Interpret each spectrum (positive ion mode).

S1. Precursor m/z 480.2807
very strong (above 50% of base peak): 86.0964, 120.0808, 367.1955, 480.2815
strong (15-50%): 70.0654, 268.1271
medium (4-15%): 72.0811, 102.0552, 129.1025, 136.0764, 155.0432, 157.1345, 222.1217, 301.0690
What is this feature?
Low-mass fragments fit 136.0764 C8H10NO+, 129.1025 C6H13N2O+, 120.0808 C8H10N+, 102.0552 C4H8NO2+, 86.0964 C5H12N+, 72.0811 C4H10N+, 70.0654 C4H8N+. tR 3.0 min.

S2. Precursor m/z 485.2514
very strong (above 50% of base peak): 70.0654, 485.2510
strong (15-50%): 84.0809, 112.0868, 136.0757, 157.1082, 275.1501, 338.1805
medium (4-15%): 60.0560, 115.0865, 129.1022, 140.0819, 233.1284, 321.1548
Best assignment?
[M+H]+ of C24H32N6O5; probably Arg-Tyr-Phe, NC(N)=NCCCC(N)C(=O)NC(Cc1ccc(O)cc1)C(=O)NC(Cc1ccccc1)C(=O)O or a near isomer. Likely class: Polypeptides. tR 2.2 min.
Possible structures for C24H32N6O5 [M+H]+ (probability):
71% Arg-Tyr-Phe, NC(N)=NCCCC(N)C(=O)NC(Cc1ccc(O)cc1)C(=O)NC(Cc1ccccc1)C(=O)O
29% not listed
Fragment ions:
70.0654: C4H8N+
84.0809: C5H10N+
112.0868: C5H10N3+
115.0865: C5H11N2O+
129.1022: C6H13N2O+
136.0757: C8H10NO+
140.0819: C6H10N3O+
157.1082: C6H13N4O+
233.1284: C13H17N2O2+
275.1501: C14H19N4O2+
321.1548: C15H21N4O4+
485.2510: C24H33N6O5+ precursor

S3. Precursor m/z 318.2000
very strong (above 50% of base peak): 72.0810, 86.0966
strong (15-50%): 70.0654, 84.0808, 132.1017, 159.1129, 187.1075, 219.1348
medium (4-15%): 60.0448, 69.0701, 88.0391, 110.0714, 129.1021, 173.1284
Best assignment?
Low-mass fragments fit 132.1017 C6H14NO2+, 110.0714 C5H8N3+, 88.0391 C3H6NO2+, 86.0966 C5H12N+, 84.0808 C5H10N+, 72.0810 C4H10N+, 70.0654 C4H8N+, 69.0701 C5H9+, 60.0448 C2H6NO+. tR 2.3 min.

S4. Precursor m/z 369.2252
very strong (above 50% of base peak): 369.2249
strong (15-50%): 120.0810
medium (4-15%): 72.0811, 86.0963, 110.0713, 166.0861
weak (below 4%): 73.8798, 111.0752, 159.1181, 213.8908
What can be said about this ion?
Low-mass fragments fit 120.0810 C8H10N+, 110.0713 C5H8N3+, 86.0963 C5H12N+, 72.0811 C4H10N+. tR 3.3 min.

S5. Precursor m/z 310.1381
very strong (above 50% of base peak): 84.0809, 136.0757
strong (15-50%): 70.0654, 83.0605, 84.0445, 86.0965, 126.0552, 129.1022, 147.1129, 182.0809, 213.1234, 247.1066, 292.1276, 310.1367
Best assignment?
[M+H]+ of C14H19N3O5; a weak lead is Gln-Tyr, NC(=O)CCC(N)C(=O)NC(Cc1ccc(O)cc1)C(=O)O or something close to it. Likely class: Carboxylic acids and derivatives. tR 0.5 min.
Possible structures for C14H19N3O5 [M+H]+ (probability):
54% Gln-Tyr, NC(=O)CCC(N)C(=O)NC(Cc1ccc(O)cc1)C(=O)O
46% not listed
Fragment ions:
70.0654: C4H8N+
83.0605: C4H7N2+
84.0445: C4H6NO+
84.0809: C5H10N+
86.0965: C5H12N+
126.0552: C6H8NO2+
129.1022: C6H13N2O+
136.0757: C8H10NO+
147.1129: C6H15N2O2+
182.0809: C9H12NO3+
213.1234: C10H17N2O3+ (C4H3NO2 lost)
310.1367: C14H20N3O5+ precursor

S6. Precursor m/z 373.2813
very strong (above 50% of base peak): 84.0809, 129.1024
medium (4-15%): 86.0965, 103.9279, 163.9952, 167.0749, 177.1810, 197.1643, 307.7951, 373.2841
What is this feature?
[M+H]+ of C18H36N4O4; a weak lead is Leu-Lys-Leu, CC(C)CC(N)C(=O)NC(CCCCN)C(=O)NC(CC(C)C)C(=O)O or something close to it. Likely class: Polypeptides. tR 1.5 min.
Fragment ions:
84.0809: C5H10N+
86.0965: C5H12N+
129.1024: C6H13N2O+
197.1643: C11H21N2O+
373.2841: C18H37N4O4+ precursor

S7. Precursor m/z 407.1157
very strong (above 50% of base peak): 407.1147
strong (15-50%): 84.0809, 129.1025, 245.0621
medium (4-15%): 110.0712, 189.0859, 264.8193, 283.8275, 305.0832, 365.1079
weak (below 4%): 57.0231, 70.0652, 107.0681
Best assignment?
Losses from the precursor: C6H10O5 to 245.0621. Low-mass fragments fit 129.1025 C6H13N2O+, 110.0712 C5H8N3+, 84.0809 C5H10N+, 70.0652 C4H8N+. tR 0.3 min.

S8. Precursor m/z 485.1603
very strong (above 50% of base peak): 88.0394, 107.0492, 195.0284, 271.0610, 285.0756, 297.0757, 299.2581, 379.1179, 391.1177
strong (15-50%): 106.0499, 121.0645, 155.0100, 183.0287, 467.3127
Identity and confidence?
Ion C29H25O7+, likely [M+H]+ of C29H24O7; structure open. tR 5.8 min.
Fragment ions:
107.0492: C7H7O+
121.0645: C8H9O+
183.0287: C8H7O5+
195.0284: C9H7O5+
271.0610: C15H11O5+
285.0756: C16H13O5+
297.0757: C17H13O5+
379.1179: C22H19O6+
391.1177: C23H19O6+ (C6H6O lost)

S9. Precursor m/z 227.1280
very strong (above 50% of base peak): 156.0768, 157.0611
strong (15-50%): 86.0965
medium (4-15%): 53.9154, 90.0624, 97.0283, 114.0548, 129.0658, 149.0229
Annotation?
Low-mass fragments fit 157.0611 C6H9N2O3+, 156.0768 C6H10N3O2+, 97.0283 C5H5O2+, 86.0965 C5H12N+. tR 3.5 min.

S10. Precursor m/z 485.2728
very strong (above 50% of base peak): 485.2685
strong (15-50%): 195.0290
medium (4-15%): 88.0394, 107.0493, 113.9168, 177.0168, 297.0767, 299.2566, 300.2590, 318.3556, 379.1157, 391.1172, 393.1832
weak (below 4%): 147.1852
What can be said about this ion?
Low-mass fragments fit 107.0493 C7H7O+, 88.0394 C3H6NO2+. tR 5.8 min.

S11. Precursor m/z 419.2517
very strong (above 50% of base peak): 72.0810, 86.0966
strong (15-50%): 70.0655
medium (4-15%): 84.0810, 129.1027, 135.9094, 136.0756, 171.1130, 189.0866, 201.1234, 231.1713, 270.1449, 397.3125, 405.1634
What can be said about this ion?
Tentative composition C18H35N4O7+. This scan alone may not settle the call. tR 2.3 min.
Possible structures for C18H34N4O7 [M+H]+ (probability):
12% CC(C)CC(NC(=O)C(NC(=O)C(NC(=O)C(N)CO)C(C)O)C(C)C)C(=O)O
88% not listed
Fragment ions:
70.0655: C4H8N+
72.0810: C4H10N+
84.0810: C5H10N+
86.0966: C5H12N+
129.1027: C6H13N2O+
136.0756: C8H10NO+
171.1130: C8H15N2O2+
189.0866: C7H13N2O4+
201.1234: C9H17N2O3+
231.1713: C11H23N2O3+
270.1449: C12H20N3O4+

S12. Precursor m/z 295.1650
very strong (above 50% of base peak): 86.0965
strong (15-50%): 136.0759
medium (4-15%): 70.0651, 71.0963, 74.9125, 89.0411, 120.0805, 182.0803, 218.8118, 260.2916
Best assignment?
[M+H]+ of C15H22N2O4; a weak lead is H-Leu-Tyr-OH, CC(C)CC(N)C(=O)NC(Cc1ccc(O)cc1)C(=O)O or something close to it. Likely class: Carboxylic acids and derivatives. tR 1.3 min.
Possible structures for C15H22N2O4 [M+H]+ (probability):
63% H-Leu-Tyr-OH, CC(C)CC(N)C(=O)NC(Cc1ccc(O)cc1)C(=O)O
11% Ile-Tyr, CCC(C)C(N)C(=O)NC(Cc1ccc(O)cc1)C(=O)O
26% not listed
Fragment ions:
70.0651: C4H8N+
86.0965: C5H12N+
120.0805: C8H10N+
136.0759: C8H10NO+
182.0803: C9H12NO3+

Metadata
Source: Rattus
Instrument: Q Exactive
Preparation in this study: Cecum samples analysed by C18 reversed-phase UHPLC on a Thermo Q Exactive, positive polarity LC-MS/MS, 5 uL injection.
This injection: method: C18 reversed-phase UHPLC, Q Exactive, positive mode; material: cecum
Study: SEED - Rat Cecum
MassIVE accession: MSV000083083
